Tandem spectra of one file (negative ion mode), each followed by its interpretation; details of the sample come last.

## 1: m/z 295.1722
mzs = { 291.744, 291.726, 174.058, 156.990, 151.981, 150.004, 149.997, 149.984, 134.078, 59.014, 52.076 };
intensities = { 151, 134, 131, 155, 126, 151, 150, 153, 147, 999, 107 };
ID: Best ion formula, uncertain: C17H25O4-. The selected precursor is its M+2 isotope peak. The spectrum may be mixed. It comes off at 17.4 min. CE 35.

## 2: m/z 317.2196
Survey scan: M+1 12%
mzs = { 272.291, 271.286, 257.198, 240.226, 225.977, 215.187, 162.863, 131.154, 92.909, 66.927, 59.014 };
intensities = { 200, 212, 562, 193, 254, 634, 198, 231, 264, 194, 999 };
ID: Neutral losses: C2H4O2 to 257.198. Ranked ion formulas (unconfirmed): C14H29N4O4- (41% of fragment height). It comes off at 17.1 min. CE 35.

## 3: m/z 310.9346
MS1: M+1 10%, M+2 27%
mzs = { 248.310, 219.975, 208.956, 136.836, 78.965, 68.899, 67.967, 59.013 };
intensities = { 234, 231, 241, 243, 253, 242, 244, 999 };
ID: Reads as inorganic or metal-containing ion. It comes off at 19.0 min. CE 35.

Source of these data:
Species: Vibrio cholerae
MS platform: Thermo Fusion Orbitrap
Study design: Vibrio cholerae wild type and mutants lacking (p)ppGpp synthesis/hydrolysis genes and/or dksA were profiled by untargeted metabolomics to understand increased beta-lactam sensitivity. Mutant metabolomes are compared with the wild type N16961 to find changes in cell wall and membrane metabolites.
Strain: N16961 background
Material: bacterial cells
Method: hilic neg
Run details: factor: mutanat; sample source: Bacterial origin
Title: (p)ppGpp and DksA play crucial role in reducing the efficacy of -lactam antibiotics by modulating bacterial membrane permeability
